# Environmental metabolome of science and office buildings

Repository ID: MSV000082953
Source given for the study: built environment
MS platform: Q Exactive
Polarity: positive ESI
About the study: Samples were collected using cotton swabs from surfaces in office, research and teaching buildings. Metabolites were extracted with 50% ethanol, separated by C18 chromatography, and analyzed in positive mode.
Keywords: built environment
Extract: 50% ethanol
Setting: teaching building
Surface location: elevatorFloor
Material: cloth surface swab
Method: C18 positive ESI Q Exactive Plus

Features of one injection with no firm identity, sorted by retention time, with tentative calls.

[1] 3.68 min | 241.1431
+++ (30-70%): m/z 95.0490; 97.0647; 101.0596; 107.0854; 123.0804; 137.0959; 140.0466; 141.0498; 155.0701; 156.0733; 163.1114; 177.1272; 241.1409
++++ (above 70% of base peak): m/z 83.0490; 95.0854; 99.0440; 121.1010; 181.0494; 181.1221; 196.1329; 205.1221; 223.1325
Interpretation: Losses from the precursor: H2O to 223.1325, 2 H2O to 205.1221, C2H4O2 to 181.1221, C6H10O4 to 95.0854. By mass alone: 163.1114 C11H15O+, 155.0701 C8H11O3+, 137.0959 C9H13O+, 123.0804 C8H11O+, 121.1010 C9H13+, 107.0854 C8H11+, 101.0596 C5H9O2+, 99.0440 C5H7O2+, 97.0647 C6H9O+, 95.0854 C7H11+, 95.0490 C6H7O+, 83.0490 C5H7O+. No formula scored well. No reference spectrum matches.

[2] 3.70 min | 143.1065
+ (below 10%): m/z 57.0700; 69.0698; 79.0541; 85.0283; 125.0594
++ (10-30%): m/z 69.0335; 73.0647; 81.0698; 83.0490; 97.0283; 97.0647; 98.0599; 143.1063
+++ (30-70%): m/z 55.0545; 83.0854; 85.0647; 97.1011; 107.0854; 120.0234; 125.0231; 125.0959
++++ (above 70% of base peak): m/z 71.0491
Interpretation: Ion C8H15O2+, likely [M+H]+ of C8H14O2; structure open.
Peaks: 143.1063 precursor; 125.0959 C8H13O+ (H2O lost); 107.0854 C8H11+ (2 H2O lost); 97.1011 C7H13+ (CH2O2 lost); 97.0647 C6H9O+ (C2H6O lost); 85.0647 C5H9O+ (C3H6O lost); 85.0283 C4H5O2+ (C4H10 lost); 83.0854 C6H11+ (C2H4O2 lost); 83.0490 C5H7O+ (C3H8O lost); 81.0698 C6H9+ (C2H6O2 lost); 79.0541 C6H7+ (C2H8O2 lost); 73.0647 C4H9O+ (C4H6O lost); 71.0491 C4H7O+ (C4H8O lost); 69.0698 C5H9+ (C3H6O2 lost); 69.0335 C4H5O+ (C4H10O lost); 57.0700 C4H9+ (C4H6O2 lost); 55.0545 C4H7+ (C4H8O2 lost)

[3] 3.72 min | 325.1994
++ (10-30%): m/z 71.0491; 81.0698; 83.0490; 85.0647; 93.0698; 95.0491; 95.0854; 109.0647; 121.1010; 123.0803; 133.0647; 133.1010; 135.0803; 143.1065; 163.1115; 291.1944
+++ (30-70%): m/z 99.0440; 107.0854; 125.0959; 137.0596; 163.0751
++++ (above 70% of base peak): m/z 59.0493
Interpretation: Ion formula probably C18H29O5+. A better scan would help confirm this.
Peaks: 163.1115 C11H15O+ (C7H14O4 lost); 163.0751 C10H11O2+ (C8H18O3 lost); 143.1065 C8H15O2+ (C10H14O3 lost); 137.0596 C8H9O2+ (C10H20O3 lost); 135.0803 C9H11O+ (C9H18O4 lost); 133.1010 C10H13+ (C8H16O5 lost); 133.0647 C9H9O+ (C9H20O4 lost); 125.0959 C8H13O+; 123.0803 C8H11O+; 121.1010 C9H13+; 109.0647 C7H9O+; 107.0854 C8H11+; 99.0440 C5H7O2+; 95.0854 C7H11+; 95.0491 C6H7O+; 93.0698 C7H9+; 85.0647 C5H9O+; 83.0490 C5H7O+; 81.0698 C6H9+; 71.0491 C4H7O+; 59.0493 C3H7O+

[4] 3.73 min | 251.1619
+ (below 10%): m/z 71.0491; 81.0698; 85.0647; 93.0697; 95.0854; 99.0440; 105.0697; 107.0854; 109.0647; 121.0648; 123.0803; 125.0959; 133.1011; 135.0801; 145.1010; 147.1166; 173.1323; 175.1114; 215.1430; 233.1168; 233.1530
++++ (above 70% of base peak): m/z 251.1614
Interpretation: By mass alone: 135.0801 C9H11O+, 125.0959 C8H13O+, 99.0440 C5H7O2+, 95.0854 C7H11+, 85.0647 C5H9O+, 81.0698 C6H9+, 71.0491 C4H7O+. No formula scored well. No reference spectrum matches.

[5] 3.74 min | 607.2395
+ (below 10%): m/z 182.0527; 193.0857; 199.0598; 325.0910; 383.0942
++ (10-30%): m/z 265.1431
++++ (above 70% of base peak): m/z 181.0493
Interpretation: Ion C30H39O13+, likely [M+H]+ of C30H38O13; structure open.
Peaks: 325.0910 C15H17O8+; 265.1431 C15H21O4+; 199.0598 C9H11O5+; 193.0857 C11H13O3+; 181.0493 C9H9O4+

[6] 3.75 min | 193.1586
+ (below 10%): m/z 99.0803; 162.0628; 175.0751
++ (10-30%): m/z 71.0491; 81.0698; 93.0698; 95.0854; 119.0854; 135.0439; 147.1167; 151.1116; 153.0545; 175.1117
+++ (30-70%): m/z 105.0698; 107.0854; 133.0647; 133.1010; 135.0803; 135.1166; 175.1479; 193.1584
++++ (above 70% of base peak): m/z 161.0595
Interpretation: Ion formula C13H21O+; adduct and structure open.
Peaks: 193.1584 precursor; 175.1479 C13H19+ (H2O lost); 151.1116 C10H15O+ (C3H6 lost); 147.1167 C11H15+ (C2H6O lost); 135.1166 C10H15+ (C3H6O lost); 135.0803 C9H11O+ (C4H10 lost); 133.1010 C10H13+ (C3H8O lost); 119.0854 C9H11+ (C4H10O lost); 107.0854 C8H11+ (C5H10O lost); 105.0698 C8H9+ (C5H12O lost); 99.0803 C6H11O+ (C7H10 lost); 95.0854 C7H11+ (C6H10O lost); 93.0698 C7H9+ (C6H12O lost); 81.0698 C6H9+ (C7H12O lost); 71.0491 C4H7O+ (C9H14 lost)

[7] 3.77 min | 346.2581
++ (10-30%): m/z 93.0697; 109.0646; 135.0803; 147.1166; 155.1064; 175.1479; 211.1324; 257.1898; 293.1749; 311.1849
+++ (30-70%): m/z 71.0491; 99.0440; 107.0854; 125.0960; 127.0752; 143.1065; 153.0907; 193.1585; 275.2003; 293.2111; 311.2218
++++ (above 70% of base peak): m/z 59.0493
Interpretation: Ion C18H36NO5+, likely [M+NH4]+ of C18H32O5; structure open.
Peaks: 311.2218 C18H31O4+ (H2O + NH3 lost); 293.2111 C18H29O3+ (2 H2O + NH3 lost); 275.2003 C18H27O2+ (H9NO3 lost); 257.1898 C18H25O+ (H11NO4 lost); 175.1479 C13H19+ (C5H17NO5 lost); 155.1064 C9H15O2+ (C9H21NO3 lost); 153.0907 C9H13O2+ (C9H23NO3 lost); 147.1166 C11H15+ (C7H21NO5 lost); 143.1065 C8H15O2+; 135.0803 C9H11O+; 127.0752 C7H11O2+; 125.0960 C8H13O+; 109.0646 C7H9O+; 107.0854 C8H11+; 99.0440 C5H7O2+; 93.0697 C7H9+; 71.0491 C4H7O+; 59.0493 C3H7O+

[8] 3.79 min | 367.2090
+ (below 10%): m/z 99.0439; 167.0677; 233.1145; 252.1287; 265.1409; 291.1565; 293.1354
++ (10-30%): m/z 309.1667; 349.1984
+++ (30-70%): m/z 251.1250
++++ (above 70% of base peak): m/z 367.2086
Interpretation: Ion C18H32NaO6+, likely [M+Na]+ of C18H32O6; structure open.
Peaks: 367.2086 precursor; 349.1984 C18H30NaO5+ (H2O lost); 309.1667 C15H26NaO5+ (C3H6O lost); 293.1354 C14H22NaO5+ (C4H10O lost); 291.1565 C15H24NaO4+ (C3H8O2 lost); 265.1409 C13H22NaO4+ (C5H10O2 lost); 251.1250 C12H20NaO4+ (C6H12O2 lost); 233.1145 C12H18NaO3+ (C6H14O3 lost); 167.0677 C7H12NaO3+; 99.0439 C5H7O2+

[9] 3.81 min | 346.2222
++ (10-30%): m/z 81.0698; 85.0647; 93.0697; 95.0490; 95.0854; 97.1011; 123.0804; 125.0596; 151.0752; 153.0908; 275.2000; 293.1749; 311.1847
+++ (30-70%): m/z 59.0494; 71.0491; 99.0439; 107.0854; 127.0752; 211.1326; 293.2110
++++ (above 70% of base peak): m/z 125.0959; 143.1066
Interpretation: Ion C17H32NO6+, likely [M+NH4]+ of C17H28O6; structure open.
Peaks: 311.1847 C17H27O5+ (H2O + NH3 lost); 293.1749 C17H25O4+ (2 H2O + NH3 lost); 211.1326 C12H19O3+ (C5H13NO3 lost); 153.0908 C9H13O2+ (C8H19NO4 lost); 151.0752 C9H11O2+ (C8H21NO4 lost); 143.1066 C8H15O2+; 127.0752 C7H11O2+; 125.0959 C8H13O+; 125.0596 C7H9O2+; 123.0804 C8H11O+; 107.0854 C8H11+; 99.0439 C5H7O2+; 97.1011 C7H13+; 95.0854 C7H11+; 95.0490 C6H7O+; 93.0697 C7H9+; 85.0647 C5H9O+; 81.0698 C6H9+; 71.0491 C4H7O+; 59.0494 C3H7O+

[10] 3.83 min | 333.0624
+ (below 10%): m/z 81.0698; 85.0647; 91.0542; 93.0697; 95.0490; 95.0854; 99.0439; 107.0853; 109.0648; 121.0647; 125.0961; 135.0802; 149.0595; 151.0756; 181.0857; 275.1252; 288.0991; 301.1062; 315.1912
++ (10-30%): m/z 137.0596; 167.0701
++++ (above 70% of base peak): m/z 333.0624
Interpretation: [M+Na]+ of C12H14N4O4S, probably Sulfadimethoxine, COc1cc(NS(=O)(=O)c2ccc(N)cc2)nc(OC)n1. Another ion of the same compound would help confirm this.
Peaks: 333.0624 precursor; 181.0857 C10H13O3+ (C2HN4NaOS lost); 167.0701 C9H11O3+ (C3H3N4NaOS lost); 151.0756 C9H11O2+ (C3H3N4NaO2S lost); 149.0595 C9H9O2+ (C3H5N4NaO2S lost); 137.0596 C8H9O2+ (C4H5N4NaO2S lost); 135.0802 C9H11O+ (C3H3N4NaO3S lost); 125.0961 C8H13O+; 121.0647 C8H9O+; 109.0648 C7H9O+; 107.0853 C8H11+; 99.0439 C5H7O2+; 95.0854 C7H11+; 95.0490 C6H7O+; 93.0697 C7H9+; 91.0542 C7H7+; 85.0647 C5H9O+; 81.0698 C6H9+

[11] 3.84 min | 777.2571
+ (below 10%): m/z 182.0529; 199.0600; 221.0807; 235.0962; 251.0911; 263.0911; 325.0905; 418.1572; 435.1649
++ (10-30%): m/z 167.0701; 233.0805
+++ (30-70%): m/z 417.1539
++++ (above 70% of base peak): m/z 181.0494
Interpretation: Ion C37H45O18+, likely [M+H]+ of C37H44O18; structure open.
Peaks: 435.1649 C22H27O9+; 417.1539 C22H25O8+; 325.0905 C15H17O8+; 263.0911 C14H15O5+; 251.0911 C13H15O5+; 235.0962 C13H15O4+; 233.0805 C13H13O4+; 221.0807 C12H13O4+; 199.0600 C9H11O5+; 181.0494 C9H9O4+; 167.0701 C9H11O3+

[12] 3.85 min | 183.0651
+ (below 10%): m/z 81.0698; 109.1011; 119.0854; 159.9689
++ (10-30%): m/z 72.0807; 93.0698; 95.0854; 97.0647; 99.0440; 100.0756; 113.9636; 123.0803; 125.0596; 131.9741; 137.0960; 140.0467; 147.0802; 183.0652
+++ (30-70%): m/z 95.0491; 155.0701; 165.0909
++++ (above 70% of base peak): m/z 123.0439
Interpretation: Tentatively Syringaldehyde, COc1cc(C=O)cc(OC)c1O or a related isomer (C9H10O4, [M+H]+).
Peaks: 183.0652 precursor; 155.0701 C8H11O3+ (CO lost); 140.0467 C7H8O3+•; 125.0596 C7H9O2+ (C2H2O2 lost); 123.0439 C7H7O2+ (C2H4O2 lost); 99.0440 C5H7O2+ (C4H4O2 lost); 97.0647 C6H9O+ (C3H2O3 lost); 95.0854 C7H11+ (C2O4 lost); 95.0491 C6H7O+ (C3H4O3 lost); 93.0698 C7H9+ (C2H2O4 lost); 81.0698 C6H9+ (C3H2O4 lost)
Chance of each structure for C9H10O4 [M+H]+: Syringaldehyde, COc1cc(C=O)cc(OC)c1O (0.34); methyl 3,9-dioxatricyclo[6.1.0.02,4]non-6-ene-4-carboxylate, COC(=O)C12CC=CC3OC3C1O2 (0.04); 2-hydroxy-3,4-dimethoxybenzaldehyde, COc1ccc(C=O)c(O)c1OC (0.03); something else (0.59)

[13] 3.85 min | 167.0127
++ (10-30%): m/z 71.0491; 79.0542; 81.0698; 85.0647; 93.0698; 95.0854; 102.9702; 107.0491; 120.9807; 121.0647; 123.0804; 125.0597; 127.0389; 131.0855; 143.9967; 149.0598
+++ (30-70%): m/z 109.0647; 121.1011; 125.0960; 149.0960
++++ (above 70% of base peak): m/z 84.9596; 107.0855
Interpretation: Probably not a sample metabolite as such: calcium adduct ion, CaC5H7N2O2+.

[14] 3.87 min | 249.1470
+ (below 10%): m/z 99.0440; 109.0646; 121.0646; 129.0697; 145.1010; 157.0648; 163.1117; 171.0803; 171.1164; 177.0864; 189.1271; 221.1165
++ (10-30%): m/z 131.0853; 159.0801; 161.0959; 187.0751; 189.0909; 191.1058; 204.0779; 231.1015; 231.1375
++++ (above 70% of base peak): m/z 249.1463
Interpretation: Losses from the precursor: H2O to 231.1375, C2H4 to 221.1165, C2H4O2 to 189.1271. By mass alone: 171.1164 C13H15+, 163.1117 C11H15O+, 145.1010 C11H13+, 131.0853 C10H11+, 129.0697 C10H9+, 121.0646 C8H9O+, 109.0646 C7H9O+, 99.0440 C5H7O2+. No formula scored well. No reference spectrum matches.

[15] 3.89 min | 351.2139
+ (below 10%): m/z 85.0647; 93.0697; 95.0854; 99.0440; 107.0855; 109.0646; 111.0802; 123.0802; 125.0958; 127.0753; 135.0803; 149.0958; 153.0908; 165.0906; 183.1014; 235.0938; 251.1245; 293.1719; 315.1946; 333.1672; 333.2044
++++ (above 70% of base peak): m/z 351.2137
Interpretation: Ion C18H32NaO5+, likely [M+Na]+ of C18H32O5; structure open. A better scan would help confirm this.
Peaks: 351.2137 precursor; 333.2044 C18H30NaO4+ (H2O lost); 293.1719 C15H26NaO4+ (C3H6O lost); 251.1245 C12H20NaO4+ (C6H12O lost); 235.0938 C11H16NaO4+ (C7H16O lost); 183.1014 C10H15O3+ (C8H17NaO2 lost); 165.0906 C10H13O2+ (C8H19NaO3 lost); 153.0908 C9H13O2+ (C9H19NaO3 lost); 149.0958 C10H13O+; 135.0803 C9H11O+; 127.0753 C7H11O2+; 125.0958 C8H13O+; 123.0802 C8H11O+; 111.0802 C7H11O+; 109.0646 C7H9O+; 107.0855 C8H11+; 99.0440 C5H7O2+; 95.0854 C7H11+; 93.0697 C7H9+; 85.0647 C5H9O+
